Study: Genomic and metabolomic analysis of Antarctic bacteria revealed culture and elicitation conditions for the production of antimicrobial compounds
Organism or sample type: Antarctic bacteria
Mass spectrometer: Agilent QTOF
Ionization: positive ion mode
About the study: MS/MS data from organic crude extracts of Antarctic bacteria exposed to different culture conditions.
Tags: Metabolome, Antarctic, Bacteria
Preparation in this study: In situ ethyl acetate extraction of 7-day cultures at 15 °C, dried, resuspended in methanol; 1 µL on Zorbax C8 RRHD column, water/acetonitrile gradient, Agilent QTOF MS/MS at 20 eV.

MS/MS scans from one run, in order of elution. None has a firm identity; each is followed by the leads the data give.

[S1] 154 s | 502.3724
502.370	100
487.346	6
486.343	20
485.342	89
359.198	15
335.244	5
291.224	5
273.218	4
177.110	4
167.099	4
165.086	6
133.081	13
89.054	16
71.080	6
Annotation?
Likely formula C27H48O7 ([M+NH4]+, ion C27H52NO7+). This scan alone may not settle the call. (p = 0.79).
Possible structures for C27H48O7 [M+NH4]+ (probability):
  0.36 CCCCCCC(C)(C)c1ccc(OCCOCCOCCOCCOCCOCCO)cc1
  0.64 something else

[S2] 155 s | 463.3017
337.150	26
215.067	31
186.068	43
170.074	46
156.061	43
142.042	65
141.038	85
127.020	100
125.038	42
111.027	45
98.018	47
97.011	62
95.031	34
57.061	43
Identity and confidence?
Tentative composition C25H44NaO6+. This scan alone may not settle the call.

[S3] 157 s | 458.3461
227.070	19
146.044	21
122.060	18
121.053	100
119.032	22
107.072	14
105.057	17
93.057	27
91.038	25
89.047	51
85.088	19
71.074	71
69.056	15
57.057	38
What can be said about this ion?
Small ions: 91.038 C3H7O3+. Tentative formulas, best first: C25H48NO6+ (score 0.54, explains 89%). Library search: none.

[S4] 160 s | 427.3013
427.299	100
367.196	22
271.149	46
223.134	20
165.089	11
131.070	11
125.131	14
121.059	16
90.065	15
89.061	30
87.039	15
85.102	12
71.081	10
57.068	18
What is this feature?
Small ions: 125.131 C9H17+, 85.102 C6H13+, 57.068 C4H9+. No confident formula. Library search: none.

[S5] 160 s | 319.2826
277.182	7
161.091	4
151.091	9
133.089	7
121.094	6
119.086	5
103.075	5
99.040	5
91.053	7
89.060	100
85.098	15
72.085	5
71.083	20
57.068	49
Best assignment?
Likely formula C18H38O4 ([M+H]+, ion C18H39O4+). This scan alone may not settle the call. (p = 0.79).
Possible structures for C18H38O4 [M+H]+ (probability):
  0.20 Triethylene Glycol Monododecyl Ether, CCCCCCCCCCCCOCCOCCOCCO
  0.03 2-[2-[2-(4-methylundecoxy)ethoxy]ethoxy]ethanol, CCCCCCCC(C)CCCOCCOCCOCCO
  0.77 something else

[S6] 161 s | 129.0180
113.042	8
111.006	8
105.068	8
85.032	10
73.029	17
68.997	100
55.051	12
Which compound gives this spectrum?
Neutral losses: C2H4O2 to 68.997. Likely formula C5H4O4 ([M+H]+, ion C5H5O4+). (p = 0.86)

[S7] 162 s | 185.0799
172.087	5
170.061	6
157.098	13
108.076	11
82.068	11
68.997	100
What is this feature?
Tentative composition C9H13O4+. (p = 0.74).
Possible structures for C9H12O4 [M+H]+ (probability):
  0.10 5-(1-hydroxypropan-2-yl)-4-methoxypyran-2-one, COc1cc(=O)occ1C(C)CO
  0.03 dicyclopropyl propanedioate, O=C(CC(=O)OC1CC1)OC1CC1
  0.87 something else

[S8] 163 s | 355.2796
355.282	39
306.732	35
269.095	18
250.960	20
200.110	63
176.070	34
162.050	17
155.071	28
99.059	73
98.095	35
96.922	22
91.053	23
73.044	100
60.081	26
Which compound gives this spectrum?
Likely siloxane background ion. This scan alone may not settle the call. (p = 0.93)
